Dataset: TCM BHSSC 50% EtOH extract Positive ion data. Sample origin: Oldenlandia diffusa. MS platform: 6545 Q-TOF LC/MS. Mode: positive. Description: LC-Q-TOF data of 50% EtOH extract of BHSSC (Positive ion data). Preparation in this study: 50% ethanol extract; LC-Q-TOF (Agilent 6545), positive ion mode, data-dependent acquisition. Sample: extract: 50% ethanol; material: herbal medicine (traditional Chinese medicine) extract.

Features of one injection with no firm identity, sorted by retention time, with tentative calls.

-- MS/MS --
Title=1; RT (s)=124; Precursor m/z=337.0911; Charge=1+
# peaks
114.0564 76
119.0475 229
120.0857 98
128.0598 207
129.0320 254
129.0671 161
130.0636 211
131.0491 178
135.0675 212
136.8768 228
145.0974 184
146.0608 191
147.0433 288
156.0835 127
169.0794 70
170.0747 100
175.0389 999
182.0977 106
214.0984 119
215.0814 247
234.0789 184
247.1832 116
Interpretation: Likely formula C16H16O8 ([M+H]+, ion C16H17O8+).

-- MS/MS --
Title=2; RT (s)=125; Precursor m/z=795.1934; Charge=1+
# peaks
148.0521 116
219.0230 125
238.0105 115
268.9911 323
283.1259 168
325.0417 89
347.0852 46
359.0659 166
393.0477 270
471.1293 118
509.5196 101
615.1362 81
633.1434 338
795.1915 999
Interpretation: Ion formula probably C33H40NaO21+.

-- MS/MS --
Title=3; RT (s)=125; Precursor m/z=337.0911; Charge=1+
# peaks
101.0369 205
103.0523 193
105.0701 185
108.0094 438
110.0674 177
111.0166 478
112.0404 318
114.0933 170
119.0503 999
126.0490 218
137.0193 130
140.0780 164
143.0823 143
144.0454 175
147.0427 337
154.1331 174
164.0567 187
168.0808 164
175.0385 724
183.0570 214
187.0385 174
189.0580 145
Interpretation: Ion formula C16H17O8+; adduct and structure open. This scan alone may not settle the call. Some main peaks are unassigned, so the spectrum may be mixed.

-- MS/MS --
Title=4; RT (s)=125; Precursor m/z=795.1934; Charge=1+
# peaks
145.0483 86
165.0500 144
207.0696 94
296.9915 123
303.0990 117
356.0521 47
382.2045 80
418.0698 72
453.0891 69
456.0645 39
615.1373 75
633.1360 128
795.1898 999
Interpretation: Ion formula probably C33H40NaO21+. This scan alone may not settle the call.

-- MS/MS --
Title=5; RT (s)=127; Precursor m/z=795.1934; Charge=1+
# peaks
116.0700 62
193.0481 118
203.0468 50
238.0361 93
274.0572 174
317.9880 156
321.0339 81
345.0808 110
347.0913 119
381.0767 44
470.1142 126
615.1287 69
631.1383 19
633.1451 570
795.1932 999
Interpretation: Ion formula probably C33H40NaO21+.

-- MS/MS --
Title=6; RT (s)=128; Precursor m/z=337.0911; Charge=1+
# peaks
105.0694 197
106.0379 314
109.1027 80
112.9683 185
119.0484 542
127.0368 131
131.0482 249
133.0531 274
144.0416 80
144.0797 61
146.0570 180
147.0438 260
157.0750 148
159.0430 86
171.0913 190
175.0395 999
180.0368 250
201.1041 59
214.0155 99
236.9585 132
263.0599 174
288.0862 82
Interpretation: Ion formula probably C16H17O8+.

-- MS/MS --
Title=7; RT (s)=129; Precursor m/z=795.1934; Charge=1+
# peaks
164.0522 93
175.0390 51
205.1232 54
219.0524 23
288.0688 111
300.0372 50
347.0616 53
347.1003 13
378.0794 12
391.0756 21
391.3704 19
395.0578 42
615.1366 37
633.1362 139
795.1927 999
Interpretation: Ion formula probably C33H40NaO21+.

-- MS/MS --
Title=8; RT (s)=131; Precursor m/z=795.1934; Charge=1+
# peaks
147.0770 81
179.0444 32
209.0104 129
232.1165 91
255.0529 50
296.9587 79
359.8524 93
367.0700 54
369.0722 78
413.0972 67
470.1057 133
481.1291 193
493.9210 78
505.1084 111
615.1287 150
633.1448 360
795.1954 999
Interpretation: Ion formula probably C33H40NaO21+.

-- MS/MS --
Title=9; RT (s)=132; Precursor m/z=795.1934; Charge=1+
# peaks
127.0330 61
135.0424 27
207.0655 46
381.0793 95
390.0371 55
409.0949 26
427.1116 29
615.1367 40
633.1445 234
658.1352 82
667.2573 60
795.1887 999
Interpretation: Ion formula probably C33H40NaO21+.

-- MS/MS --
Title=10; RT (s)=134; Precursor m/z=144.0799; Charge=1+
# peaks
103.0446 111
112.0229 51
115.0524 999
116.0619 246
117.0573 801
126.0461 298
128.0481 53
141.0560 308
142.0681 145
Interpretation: Ion formula probably C10H10N+. Likely class: Indoles and derivatives.

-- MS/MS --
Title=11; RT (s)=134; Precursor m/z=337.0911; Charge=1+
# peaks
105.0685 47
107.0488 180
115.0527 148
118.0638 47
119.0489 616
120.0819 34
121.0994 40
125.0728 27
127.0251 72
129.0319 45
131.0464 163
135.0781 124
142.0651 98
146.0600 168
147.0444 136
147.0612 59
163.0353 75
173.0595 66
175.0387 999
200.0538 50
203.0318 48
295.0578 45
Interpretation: Likely formula C16H16O8 ([M+H]+, ion C16H17O8+).
Candidates for C16H16O8 [M+H]+, with the chance of each: 0.13 Juglone glucoside, O=C1C=CC(=O)c2c(OC3OC(CO)C(O)C(O)C3O)cccc21 | 0.87 none of these

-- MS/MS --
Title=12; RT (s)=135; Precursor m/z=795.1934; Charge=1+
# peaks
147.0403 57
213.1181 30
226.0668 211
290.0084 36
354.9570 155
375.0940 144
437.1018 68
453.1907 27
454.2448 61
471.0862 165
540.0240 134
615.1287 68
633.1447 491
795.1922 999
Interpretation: Ion formula probably C33H40NaO21+.

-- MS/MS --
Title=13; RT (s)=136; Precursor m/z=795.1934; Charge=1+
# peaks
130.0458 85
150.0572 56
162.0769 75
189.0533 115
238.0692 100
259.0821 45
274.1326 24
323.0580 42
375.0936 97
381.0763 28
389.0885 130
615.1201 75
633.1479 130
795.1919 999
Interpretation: Ion formula probably C33H40NaO21+.

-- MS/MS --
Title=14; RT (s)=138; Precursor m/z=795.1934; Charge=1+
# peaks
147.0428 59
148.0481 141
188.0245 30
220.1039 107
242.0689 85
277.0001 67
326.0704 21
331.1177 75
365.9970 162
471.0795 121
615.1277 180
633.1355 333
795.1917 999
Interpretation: Ion formula probably C33H40NaO21+. This scan alone may not settle the call.

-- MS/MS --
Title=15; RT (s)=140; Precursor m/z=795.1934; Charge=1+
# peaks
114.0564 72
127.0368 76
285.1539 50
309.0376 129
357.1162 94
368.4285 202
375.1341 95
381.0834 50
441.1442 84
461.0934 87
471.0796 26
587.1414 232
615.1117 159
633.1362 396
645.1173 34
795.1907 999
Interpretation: Ion formula probably C33H40NaO21+.

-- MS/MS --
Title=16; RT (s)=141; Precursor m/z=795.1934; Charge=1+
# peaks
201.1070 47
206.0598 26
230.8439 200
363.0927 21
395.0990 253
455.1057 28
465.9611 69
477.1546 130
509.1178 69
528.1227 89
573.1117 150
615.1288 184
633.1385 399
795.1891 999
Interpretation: Ion formula probably C33H40NaO21+. This scan alone may not settle the call.

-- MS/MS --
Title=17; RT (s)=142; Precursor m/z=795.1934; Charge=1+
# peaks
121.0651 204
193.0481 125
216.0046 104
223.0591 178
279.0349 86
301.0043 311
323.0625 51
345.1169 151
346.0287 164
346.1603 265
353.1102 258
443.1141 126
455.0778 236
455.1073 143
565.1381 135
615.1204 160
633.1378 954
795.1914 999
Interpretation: Ion formula probably C33H40NaO21+.

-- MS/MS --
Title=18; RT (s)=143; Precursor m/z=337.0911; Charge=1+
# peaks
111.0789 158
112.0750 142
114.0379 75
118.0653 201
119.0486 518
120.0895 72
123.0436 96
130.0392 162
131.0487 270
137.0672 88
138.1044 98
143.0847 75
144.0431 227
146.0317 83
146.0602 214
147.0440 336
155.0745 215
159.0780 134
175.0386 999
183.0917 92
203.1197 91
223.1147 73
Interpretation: Ion formula probably C16H17O8+.

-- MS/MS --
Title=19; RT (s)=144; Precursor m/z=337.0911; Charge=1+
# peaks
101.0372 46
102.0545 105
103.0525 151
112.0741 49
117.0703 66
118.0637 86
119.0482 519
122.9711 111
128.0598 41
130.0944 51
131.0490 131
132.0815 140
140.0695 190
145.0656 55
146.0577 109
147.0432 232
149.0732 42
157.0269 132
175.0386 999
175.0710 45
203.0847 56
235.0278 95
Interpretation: Likely formula C16H16O8 ([M+H]+, ion C16H17O8+).
Candidates for C16H16O8 [M+H]+, with the chance of each: 0.13 Juglone glucoside, O=C1C=CC(=O)c2c(OC3OC(CO)C(O)C(O)C3O)cccc21 | 0.87 none of these

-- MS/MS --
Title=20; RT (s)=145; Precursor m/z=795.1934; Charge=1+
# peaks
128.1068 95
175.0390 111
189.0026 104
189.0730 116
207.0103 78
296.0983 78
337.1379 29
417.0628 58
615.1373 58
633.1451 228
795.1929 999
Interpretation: Ion formula probably C33H40NaO21+.

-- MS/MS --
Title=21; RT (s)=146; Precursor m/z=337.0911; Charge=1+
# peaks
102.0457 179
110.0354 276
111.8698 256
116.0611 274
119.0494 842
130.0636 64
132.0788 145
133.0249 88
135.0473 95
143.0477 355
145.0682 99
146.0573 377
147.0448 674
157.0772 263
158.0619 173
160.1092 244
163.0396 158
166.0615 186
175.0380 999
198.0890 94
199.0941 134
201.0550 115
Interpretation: Ion formula probably C16H17O8+.

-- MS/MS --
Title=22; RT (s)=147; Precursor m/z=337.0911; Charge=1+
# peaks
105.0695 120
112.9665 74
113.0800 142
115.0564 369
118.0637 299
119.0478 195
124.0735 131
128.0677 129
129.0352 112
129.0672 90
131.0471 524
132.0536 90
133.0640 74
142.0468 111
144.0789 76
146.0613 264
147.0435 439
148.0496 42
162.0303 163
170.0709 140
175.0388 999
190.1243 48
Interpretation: Ion formula probably C16H17O8+. This scan alone may not settle the call.
